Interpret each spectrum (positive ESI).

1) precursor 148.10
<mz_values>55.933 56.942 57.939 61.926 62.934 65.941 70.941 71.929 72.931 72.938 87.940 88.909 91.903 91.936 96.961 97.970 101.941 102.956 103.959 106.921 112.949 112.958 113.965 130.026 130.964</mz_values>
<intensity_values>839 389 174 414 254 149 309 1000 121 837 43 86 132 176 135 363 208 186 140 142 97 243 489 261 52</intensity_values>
Likely inorganic or metal-containing ion. (p = 0.80). Retention time: 19.8 min.

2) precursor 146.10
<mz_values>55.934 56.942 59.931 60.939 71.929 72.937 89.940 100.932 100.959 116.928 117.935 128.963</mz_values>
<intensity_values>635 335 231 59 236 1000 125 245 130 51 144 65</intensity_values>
Likely inorganic or metal-containing ion. (p = 0.80). Retention time: 19.8 min.

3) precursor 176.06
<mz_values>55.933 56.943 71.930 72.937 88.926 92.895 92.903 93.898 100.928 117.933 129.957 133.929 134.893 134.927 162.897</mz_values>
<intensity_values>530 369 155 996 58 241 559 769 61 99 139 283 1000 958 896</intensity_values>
Likely inorganic or metal-containing ion. (p = 0.80). Retention time: 19.8 min.

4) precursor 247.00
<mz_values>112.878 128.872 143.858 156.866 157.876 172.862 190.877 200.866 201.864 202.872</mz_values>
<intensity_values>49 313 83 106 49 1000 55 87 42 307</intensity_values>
Likely inorganic or metal-containing ion. (p = 0.80). Retention time: 19.8 min.

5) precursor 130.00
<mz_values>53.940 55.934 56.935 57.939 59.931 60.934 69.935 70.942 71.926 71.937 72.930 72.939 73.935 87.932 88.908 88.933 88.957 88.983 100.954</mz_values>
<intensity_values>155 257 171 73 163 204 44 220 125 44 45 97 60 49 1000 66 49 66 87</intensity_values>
Likely inorganic or metal-containing ion. (p = 0.80). Retention time: 19.8 min.

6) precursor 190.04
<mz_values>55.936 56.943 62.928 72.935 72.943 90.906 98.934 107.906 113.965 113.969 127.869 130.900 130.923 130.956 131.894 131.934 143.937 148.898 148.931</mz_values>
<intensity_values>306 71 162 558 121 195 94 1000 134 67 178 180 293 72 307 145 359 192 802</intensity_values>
Likely inorganic or metal-containing ion. (p = 0.80). Retention time: 19.8 min.

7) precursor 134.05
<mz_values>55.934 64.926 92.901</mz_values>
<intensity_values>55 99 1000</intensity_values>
Likely inorganic or metal-containing ion. (p = 0.80). Retention time: 19.8 min.

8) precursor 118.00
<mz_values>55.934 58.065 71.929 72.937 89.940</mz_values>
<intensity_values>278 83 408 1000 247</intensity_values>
Likely inorganic or metal-containing ion. (p = 0.80). Retention time: 19.8 min.

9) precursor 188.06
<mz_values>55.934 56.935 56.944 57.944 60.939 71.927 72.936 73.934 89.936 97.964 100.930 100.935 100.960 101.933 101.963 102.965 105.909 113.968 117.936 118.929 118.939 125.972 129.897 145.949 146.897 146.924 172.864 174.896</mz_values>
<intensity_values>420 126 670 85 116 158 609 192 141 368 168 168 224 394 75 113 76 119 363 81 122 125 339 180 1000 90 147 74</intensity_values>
Likely inorganic or metal-containing ion. (p = 0.80). Retention time: 19.8 min.

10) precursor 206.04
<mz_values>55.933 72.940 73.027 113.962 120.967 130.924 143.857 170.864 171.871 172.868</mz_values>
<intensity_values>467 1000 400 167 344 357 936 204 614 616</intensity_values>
Likely inorganic or metal-containing ion. This scan alone may not settle the call. (p = 0.78). Retention time: 19.8 min.

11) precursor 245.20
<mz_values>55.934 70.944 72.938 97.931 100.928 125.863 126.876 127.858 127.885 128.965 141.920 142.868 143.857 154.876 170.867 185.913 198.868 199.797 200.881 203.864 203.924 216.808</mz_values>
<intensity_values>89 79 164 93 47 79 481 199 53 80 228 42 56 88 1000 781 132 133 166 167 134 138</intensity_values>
Likely inorganic or metal-containing ion. (p = 0.80). Retention time: 19.8 min.

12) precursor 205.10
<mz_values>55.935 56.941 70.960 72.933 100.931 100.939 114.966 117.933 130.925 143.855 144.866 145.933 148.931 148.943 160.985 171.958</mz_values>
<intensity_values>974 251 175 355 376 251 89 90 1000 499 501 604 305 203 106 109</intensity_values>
Likely inorganic or metal-containing ion. (p = 0.80). Retention time: 19.8 min.

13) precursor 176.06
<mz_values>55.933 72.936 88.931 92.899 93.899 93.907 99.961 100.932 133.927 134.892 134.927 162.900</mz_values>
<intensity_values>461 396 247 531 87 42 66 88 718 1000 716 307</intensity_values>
Likely inorganic or metal-containing ion. (p = 0.80). Retention time: 19.8 min.

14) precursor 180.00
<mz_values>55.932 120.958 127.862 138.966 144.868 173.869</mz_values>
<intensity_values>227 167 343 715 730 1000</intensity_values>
Likely inorganic or metal-containing ion. (p = 0.80). Retention time: 19.8 min.

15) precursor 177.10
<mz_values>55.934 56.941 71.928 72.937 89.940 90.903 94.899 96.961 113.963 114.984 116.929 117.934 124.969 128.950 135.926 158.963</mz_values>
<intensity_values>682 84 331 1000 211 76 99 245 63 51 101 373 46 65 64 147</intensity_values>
Likely inorganic or metal-containing ion. (p = 0.80). Retention time: 19.8 min.

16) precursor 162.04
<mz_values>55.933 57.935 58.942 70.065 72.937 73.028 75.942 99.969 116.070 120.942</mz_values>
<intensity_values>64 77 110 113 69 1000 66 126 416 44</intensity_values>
No annotation. Retention time: 19.8 min.

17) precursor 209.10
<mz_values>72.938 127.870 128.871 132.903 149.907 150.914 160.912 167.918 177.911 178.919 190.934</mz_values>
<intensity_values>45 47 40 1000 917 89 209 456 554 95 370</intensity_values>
Likely inorganic or metal-containing ion. (p = 0.80). Retention time: 19.8 min.

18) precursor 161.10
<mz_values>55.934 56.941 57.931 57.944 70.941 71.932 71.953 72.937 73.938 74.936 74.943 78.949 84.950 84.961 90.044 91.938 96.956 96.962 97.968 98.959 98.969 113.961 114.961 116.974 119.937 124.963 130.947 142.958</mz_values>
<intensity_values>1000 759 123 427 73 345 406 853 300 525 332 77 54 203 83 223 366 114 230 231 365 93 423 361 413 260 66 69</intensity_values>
Likely inorganic or metal-containing ion. (p = 0.80). Retention time: 19.8 min.

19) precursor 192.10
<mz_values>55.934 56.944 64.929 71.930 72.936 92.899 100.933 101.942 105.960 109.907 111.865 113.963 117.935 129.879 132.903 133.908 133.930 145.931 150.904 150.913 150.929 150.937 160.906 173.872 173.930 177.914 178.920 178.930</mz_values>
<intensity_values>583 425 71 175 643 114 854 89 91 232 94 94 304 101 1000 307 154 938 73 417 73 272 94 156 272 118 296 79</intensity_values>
Likely inorganic or metal-containing ion. (p = 0.80). Retention time: 19.8 min.

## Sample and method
Source: Mus musculus
Instrument: ABI Sciex 5600 TripleTOF
Preparation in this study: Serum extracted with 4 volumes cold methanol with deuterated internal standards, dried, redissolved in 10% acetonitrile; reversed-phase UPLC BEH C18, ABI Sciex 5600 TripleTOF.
Genotype: wild type
Material: serum
Treatment: untreated control
Sample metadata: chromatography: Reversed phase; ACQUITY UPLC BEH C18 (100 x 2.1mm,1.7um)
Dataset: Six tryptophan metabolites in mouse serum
